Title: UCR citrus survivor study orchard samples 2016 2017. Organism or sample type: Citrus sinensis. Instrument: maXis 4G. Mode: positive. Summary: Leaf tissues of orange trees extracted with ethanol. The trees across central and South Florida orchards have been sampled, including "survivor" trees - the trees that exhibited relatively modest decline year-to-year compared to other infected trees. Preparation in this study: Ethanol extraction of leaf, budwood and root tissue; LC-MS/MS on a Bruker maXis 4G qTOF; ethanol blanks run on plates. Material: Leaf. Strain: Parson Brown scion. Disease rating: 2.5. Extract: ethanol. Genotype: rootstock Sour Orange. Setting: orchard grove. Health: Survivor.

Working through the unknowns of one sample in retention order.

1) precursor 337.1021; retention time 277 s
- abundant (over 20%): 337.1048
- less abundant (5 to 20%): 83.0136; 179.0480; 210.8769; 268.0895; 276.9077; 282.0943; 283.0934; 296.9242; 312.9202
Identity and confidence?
Ion formula probably C18H18NaO5+. Another ion of the same compound would help confirm this.

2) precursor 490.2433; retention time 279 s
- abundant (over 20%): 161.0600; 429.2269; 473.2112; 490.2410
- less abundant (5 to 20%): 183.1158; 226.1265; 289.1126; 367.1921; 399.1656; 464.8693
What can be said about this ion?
Ion formula probably C26H36NO8+. A better scan would help confirm this.

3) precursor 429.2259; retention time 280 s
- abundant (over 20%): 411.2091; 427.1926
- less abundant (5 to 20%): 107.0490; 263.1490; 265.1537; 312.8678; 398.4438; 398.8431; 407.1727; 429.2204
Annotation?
Ion formula probably C25H33O6+. A better scan would help confirm this. Some main peaks are unassigned, so the spectrum may be mixed.

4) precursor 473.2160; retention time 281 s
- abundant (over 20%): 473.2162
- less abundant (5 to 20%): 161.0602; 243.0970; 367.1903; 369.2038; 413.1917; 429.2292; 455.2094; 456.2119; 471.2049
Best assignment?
Ion formula probably C26H33O8+.

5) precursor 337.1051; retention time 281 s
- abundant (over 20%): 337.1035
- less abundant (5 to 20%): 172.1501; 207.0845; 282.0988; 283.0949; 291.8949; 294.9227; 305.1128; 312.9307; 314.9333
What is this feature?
Ion formula probably C18H18NaO5+. Another ion of the same compound would help confirm this.

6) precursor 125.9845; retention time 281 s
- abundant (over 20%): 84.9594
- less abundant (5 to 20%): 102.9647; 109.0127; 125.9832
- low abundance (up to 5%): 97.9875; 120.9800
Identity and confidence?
Reads as calcium adduct ion (CaC3H4NO2+). Estimated probability 0.89.

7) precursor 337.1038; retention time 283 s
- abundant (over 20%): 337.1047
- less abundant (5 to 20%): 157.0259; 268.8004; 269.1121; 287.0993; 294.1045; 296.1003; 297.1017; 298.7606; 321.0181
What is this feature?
Ion formula C18H18NaO5+; adduct and structure open. Another ion of the same compound would help confirm this.

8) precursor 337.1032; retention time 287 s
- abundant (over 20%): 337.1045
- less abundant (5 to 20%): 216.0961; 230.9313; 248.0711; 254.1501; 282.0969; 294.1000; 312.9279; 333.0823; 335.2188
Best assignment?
Ion formula probably C18H18NaO5+. Another ion of the same compound would help confirm this.

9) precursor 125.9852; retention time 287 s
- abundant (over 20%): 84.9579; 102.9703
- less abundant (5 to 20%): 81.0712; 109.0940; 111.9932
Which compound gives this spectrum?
Reads as calcium adduct ion (CaC3H4NO2+). Estimated probability 0.85.

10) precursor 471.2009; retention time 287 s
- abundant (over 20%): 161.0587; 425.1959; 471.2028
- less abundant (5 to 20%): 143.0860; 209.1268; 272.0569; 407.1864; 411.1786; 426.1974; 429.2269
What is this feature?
Neutral losses: CH2O2 to 425.1959, C2H4O2 to 411.1786. Formula: undetermined. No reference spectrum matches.

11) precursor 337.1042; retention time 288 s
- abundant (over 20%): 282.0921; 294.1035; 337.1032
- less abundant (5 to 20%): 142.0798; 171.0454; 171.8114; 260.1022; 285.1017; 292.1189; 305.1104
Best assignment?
Ion formula probably C18H18NaO5+. Another ion of the same compound would help confirm this. Some main peaks are unassigned, so the spectrum may be mixed.

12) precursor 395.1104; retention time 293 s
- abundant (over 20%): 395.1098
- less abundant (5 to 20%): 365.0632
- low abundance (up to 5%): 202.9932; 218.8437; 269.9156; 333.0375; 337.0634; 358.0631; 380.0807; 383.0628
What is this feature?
Ion formula C20H20NaO7+; adduct and structure open. A better scan would help confirm this.

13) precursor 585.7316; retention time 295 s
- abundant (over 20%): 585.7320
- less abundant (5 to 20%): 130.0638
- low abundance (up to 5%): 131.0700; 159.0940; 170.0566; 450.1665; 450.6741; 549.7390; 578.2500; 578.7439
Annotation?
Small ions: 130.0638 C9H8N+. Commonly read as 130.0638 (indole methylene), though other structures fit. Formula: undetermined. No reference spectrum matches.

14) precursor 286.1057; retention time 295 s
- abundant (over 20%): 225.0777; 271.0838; 286.1056 [C16H16NO4+ (precursor)]
- less abundant (5 to 20%): 182.0611; 253.0707; 270.0746 [C15H12NO4+ (CH4 lost)]; 272.0842
- low abundance (up to 5%): 226.0815; 228.0656; 243.0525
Annotation?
Ion C16H16NO4+, likely [M+H]+ of C16H15NO4; structure open. A better scan would help confirm this. Estimated probability 0.83.
Structure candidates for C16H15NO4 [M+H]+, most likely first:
- 0.21 Arborinine, COc1cc2c(c(O)c1OC)c(=O)c1ccccc1n2C
- 0.08 1-Hydroxy-3,4-dimethoxy-10-methylacridan-9-one, COc1cc(O)c2c(=O)c3ccccc3n(C)c2c1OC
- 0.04 3-hydroxy-1,4-dimethoxy-10-methylacridin-9-one, COc1cc(O)c(OC)c2c1c(=O)c1ccccc1n2C
- 0.67 not listed

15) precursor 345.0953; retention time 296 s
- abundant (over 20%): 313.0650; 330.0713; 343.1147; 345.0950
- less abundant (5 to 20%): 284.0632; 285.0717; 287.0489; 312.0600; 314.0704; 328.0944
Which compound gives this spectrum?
Ion formula C18H17O7+; adduct and structure open.
